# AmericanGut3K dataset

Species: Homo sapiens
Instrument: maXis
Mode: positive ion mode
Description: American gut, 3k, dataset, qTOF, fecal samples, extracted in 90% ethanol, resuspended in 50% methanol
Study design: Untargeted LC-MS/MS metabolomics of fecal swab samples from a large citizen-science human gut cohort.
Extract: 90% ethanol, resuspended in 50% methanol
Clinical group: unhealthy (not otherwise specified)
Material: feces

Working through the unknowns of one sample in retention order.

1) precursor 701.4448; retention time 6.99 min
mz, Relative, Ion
89.0601, 3, C4H9O2+
127.0747, 3, C7H11O2+
133.0849, 6, C6H13O3+
155.0675, 3, C6H12NaO3+
177.1107, 3, C8H17O4+
199.1322, 36, C11H19O3+
200.1368, 3, 
215.1278, 11, C11H19O4+
227.1978, 2, 
243.1206, 4, 
306.2782, 2, 
375.1949, 3, 
447.2209, 7, 
461.2320, 3, C20H38NaO10+
475.2484, 3, 
507.3200, 2, 
547.3054, 25, 
548.3104, 3, 
563.3036, 21, 
564.3043, 3, 
698.5027, 2, 
701.4455, 100, C35H66NaO12+ (precursor)
ID: Tentative composition C35H66NaO12+. This ion alone may not settle the call.

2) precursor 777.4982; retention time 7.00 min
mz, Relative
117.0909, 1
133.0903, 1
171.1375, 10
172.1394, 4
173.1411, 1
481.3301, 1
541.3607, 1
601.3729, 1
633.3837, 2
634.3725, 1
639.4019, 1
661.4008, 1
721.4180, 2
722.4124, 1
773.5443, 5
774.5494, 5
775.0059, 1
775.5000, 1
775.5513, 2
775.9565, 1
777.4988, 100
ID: Tentative composition C38H74NaO14+.

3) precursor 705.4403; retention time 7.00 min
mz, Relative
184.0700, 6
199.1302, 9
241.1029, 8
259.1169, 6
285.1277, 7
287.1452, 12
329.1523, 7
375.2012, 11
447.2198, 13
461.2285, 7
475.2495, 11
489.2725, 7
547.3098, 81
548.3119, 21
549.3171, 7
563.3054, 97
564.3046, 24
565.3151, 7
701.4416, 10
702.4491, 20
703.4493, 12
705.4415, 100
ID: Ion C34H66NaO13+, likely [M+Na]+ of C34H66O13; structure open.

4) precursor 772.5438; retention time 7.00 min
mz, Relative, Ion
171.1373, 100, C10H19O2+ (piece *CCOC(=O)CCCCCCC)
172.1399, 10, 
772.5425, 36, C38H78NO14+ (precursor)
ID: Likely CCCCCCCC(=O)OCCOCCOCCOCCOCCOCCOCCOCCOCCOCCOCCOC(=O)CCCCCCC (C38H74O14, [M+NH4]+). Likely class: Glycerolipids.
Candidates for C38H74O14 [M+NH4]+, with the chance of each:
CCCCCCCC(=O)OCCOCCOCCOCCOCCOCCOCCOCCOCCOCCOCCOC(=O)CCCCCCC (72%)
CCCCCCCC(=O)OCCOCCOCCOCCOCCOCCOCCOCCOCCOCCOCCOC(=O)C(CC)CCCC (6%)
CCCCC(CC)C(=O)OCCOCCOCCOCCOCCOCCOCCOCCOCCOCCOCCOC(=O)C(CC)CCCC (4%)
something else (18%)

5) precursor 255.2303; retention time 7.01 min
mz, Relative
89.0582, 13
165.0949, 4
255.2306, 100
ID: Tentative composition C16H31O2+. A better scan would help confirm this.

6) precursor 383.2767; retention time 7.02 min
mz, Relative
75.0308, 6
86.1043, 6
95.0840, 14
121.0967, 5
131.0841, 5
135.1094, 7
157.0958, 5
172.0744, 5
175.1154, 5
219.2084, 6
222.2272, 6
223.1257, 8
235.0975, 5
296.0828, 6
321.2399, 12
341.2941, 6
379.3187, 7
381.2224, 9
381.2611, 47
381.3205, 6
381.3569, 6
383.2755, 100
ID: Tentative composition C22H39O5+. A better scan would help confirm this.

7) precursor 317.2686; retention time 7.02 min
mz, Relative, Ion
81.0673, 4, 
86.1049, 4, 
95.0908, 5, 
111.1178, 4, 
123.1175, 4, 
142.9889, 4, 
211.2097, 4, 
212.2119, 4, 
249.2290, 3, 
255.1681, 4, 
255.2319, 100, C16H31O2+ (C2H6O2 lost)
256.2325, 13, 
268.3104, 4, 
298.3114, 7, 
299.3032, 4, 
310.8939, 3, 
315.3036, 7, 
ID: Likely 2-(2-hydroxyethoxy)ethyl tetradecanoate, CCCCCCCCCCCCCC(=O)OCCOCCO or a close isomer (C18H36O4, [M+H]+). Likely class: Fatty Acyls. A better scan would help confirm this.
Candidates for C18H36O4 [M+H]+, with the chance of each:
2-(2-hydroxyethoxy)ethyl tetradecanoate, CCCCCCCCCCCCCC(=O)OCCOCCO (70%)
something else (30%)

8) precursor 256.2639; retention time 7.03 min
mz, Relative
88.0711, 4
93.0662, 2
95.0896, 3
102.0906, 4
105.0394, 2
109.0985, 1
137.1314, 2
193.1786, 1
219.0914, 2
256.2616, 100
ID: [M+H]+ of C16H33NO; a weak lead is Palmitamide, CCCCCCCCCCCCCCCC(N)=O or something close to it.

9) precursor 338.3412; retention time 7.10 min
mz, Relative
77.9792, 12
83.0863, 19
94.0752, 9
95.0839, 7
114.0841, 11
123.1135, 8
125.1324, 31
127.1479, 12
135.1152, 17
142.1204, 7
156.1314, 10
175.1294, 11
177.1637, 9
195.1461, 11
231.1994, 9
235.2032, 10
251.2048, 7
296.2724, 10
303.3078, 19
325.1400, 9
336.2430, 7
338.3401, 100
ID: Tentative composition C22H44NO+.

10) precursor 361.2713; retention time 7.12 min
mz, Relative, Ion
79.0510, 13, 
81.0330, 25, C5H5O+
81.0677, 7, 
95.0482, 44, C6H7O+
105.0713, 7, 
107.0815, 7, 
109.0990, 23, 
111.0310, 10, 
119.0847, 8, C9H11+
133.1066, 9, 
159.1178, 9, 
162.0920, 7, 
165.1250, 17, 
197.1259, 8, 
208.1133, 7, 
220.2143, 10, 
235.2067, 10, 
255.2264, 15, 
265.1470, 8, 
283.2390, 23, C21H31+ (C2H6O3 lost)
301.2526, 100, C21H33O+ (C2H4O2 lost)
302.2249, 8, 
ID: Composition C23H37O3+; not identified further. A better scan would help confirm this.
Candidates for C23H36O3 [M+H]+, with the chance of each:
3alpha-Acetyloxy-5alpha-pregnan-20-one, CC(=O)OC1CCC2(C)C(CCC3C2CCC2(C)C(C(C)=O)CCC32)C1 (13%)
CC(=O)OC1CCC2C3CCC4CC(C(C)=O)CCC4(C)C3CCC12C (7%)
CCC1CCC2C3CCC4CC(OC(C)=O)CCC4(C)C3C(=O)CC12C (7%)
something else (73%)

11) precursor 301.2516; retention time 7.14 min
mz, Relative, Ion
81.0331, 40, C5H5O+
81.0677, 15, 
83.0862, 13, C6H11+
95.0489, 88, C6H7O+
95.0860, 21, C7H11+
105.0703, 28, C8H9+
107.0855, 12, C8H11+
109.1006, 11, C8H13+
119.0843, 12, C9H11+
121.0673, 17, 
121.0972, 21, 
133.0652, 12, C9H9O+
135.0810, 15, 
137.1342, 10, 
147.0815, 10, 
151.1107, 14, C10H15O+
185.1375, 9, 
205.1547, 12, 
219.2122, 15, 
283.1718, 11, 
299.3485, 13, 
301.2497, 100, C21H33O+ (precursor)
ID: Tentative composition C21H33O+.
Candidates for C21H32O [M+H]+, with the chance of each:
Allylestrenol, C=CCC1(O)CCC2C3CCC4=CCCCC4C3CCC21C (25%)
4-[4-(2-methylbutyl)cyclohexen-1-yl]butoxybenzene, CCC(C)CC1CC=C(CCCCOc2ccccc2)CC1 (4%)
2-[(1E,8Z,11Z)-heptadeca-1,8,11-trienyl]furan, CCCCCC=CCC=CCCCCCC=Cc1ccco1 (4%)
something else (67%)

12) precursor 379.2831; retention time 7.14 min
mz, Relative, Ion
79.0536, 28, C6H7+
81.0328, 10, C5H5O+
87.0414, 16, 
95.0478, 46, C6H7O+
95.0856, 25, C7H11+
109.0985, 12, 
113.0601, 74, C6H9O2+
119.0831, 12, 
121.1002, 15, C9H13+
123.1169, 14, C9H15+
131.0847, 25, C10H11+
133.1011, 19, C10H13+
135.1144, 28, 
149.1284, 21, 
159.1186, 12, 
183.1380, 13, C11H19O2+
219.2137, 19, 
223.1664, 15, 
245.2266, 18, C18H29+
301.2524, 100, C21H33O+ (C2H6O3 lost)
302.2535, 20, 
319.2638, 47, C21H35O2+ (C2H4O2 lost)
ID: [M+H]+ of C23H38O4; a weak lead is Persenone A, CCCCCC=CCC=CCCCCCC=CC(=O)CC(O)COC(C)=O or something close to it.
Candidates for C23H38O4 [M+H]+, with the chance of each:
Persenone A, CCCCCC=CCC=CCCCCCC=CC(=O)CC(O)COC(C)=O (51%)
something else (49%)

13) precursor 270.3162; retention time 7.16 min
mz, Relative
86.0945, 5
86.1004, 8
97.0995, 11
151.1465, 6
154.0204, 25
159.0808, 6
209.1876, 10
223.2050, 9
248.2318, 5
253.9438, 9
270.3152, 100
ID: Tentative composition C18H40N+. A better scan would help confirm this.

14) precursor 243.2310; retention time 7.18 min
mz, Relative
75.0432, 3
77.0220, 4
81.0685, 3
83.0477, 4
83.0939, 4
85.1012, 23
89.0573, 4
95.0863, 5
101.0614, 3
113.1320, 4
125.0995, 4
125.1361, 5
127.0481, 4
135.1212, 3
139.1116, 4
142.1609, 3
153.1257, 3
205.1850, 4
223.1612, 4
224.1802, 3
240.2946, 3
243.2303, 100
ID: Ion C15H31O2+, likely [M+H]+ of C15H30O2; structure open.

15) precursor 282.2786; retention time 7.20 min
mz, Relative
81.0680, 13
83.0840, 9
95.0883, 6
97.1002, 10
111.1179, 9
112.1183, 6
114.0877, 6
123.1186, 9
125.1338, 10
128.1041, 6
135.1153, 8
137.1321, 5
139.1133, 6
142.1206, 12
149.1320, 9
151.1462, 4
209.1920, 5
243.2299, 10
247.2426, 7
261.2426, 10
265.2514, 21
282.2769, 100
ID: Ion C18H36NO+, likely [M+H]+ of C18H35NO; structure open.

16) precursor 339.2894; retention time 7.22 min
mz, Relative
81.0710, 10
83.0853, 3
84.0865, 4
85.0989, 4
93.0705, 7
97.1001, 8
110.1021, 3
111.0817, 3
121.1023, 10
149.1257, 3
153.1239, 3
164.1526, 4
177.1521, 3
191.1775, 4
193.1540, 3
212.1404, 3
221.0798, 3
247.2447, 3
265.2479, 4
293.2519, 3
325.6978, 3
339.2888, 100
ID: Composition C21H39O3+; not identified further.

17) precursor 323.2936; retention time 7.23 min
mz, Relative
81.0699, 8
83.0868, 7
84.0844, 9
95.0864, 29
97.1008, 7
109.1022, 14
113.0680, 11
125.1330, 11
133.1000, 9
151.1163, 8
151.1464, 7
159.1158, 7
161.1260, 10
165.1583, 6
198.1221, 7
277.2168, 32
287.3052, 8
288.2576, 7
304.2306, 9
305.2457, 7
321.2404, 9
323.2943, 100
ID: Tentative composition C21H39O2+.

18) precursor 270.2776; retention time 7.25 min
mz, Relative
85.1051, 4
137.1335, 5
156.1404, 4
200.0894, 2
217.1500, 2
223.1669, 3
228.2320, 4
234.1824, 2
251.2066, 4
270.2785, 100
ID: Tentative composition C17H36NO+.

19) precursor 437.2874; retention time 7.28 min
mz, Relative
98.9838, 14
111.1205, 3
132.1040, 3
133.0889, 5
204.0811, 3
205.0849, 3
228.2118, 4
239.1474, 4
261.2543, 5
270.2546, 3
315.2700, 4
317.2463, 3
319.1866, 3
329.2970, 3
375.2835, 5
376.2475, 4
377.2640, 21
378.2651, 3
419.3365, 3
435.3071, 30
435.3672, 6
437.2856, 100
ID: Tentative composition C23H42NaO6+. A better scan would help confirm this.

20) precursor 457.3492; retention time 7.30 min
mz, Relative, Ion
93.0692, 1, C7H9+
94.0713, 1, 
96.0889, 1, 
136.0892, 1, 
162.1341, 1, 
165.0956, 2, 
177.1437, 1, 
179.1344, 1, 
195.1201, 2, 
219.1778, 1, 
245.2187, 1, 
283.2468, 1, 
295.1953, 1, 
303.2395, 1, 
307.2638, 14, C20H35O2+
323.6503, 1, 
352.1975, 1, 
423.2265, 1, 
439.2614, 1, 
454.3265, 1, 
455.3206, 2, 
457.3499, 100, C26H49O6+ (precursor)
ID: Ion C26H49O6+, likely [M+H]+ of C26H48O6; structure open. A better scan would help confirm this.

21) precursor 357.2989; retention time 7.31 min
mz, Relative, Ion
81.0705, 30, C6H9+
83.0803, 13, 
93.0705, 25, C7H9+
95.0859, 24, C7H11+
107.0847, 14, C8H11+
109.0979, 21, 
119.0866, 20, 
121.1018, 42, 
135.1157, 35, C10H15+
143.1431, 14, C9H19O+
149.1317, 17, C11H17+
151.1461, 20, 
163.1465, 20, C12H19+
235.2408, 22, C17H31+
247.2413, 19, C18H31+
248.2444, 15, 
261.2581, 20, C19H33+ (C2H8O4 lost)
265.2529, 100, C18H33O+ (C3H8O3 lost)
266.2575, 35, 
283.2653, 31, 
338.3491, 19, 
339.2991, 48, 
ID: Ion C21H41O4+, likely [M+H]+ of C21H40O4; structure open. Likely class: Glycerolipids.

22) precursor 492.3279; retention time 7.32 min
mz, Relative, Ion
89.0595, 15, 
133.0851, 12, 
166.0898, 5, 
171.1389, 3, 
188.1038, 3, 
239.2342, 5, C16H31O+
255.2296, 8, C16H31O2+
283.2632, 100, C18H35O2+
284.2665, 24, 
285.2664, 6, 
490.3926, 22, 
ID: Tentative composition C28H46NO6+. A better scan would help confirm this.
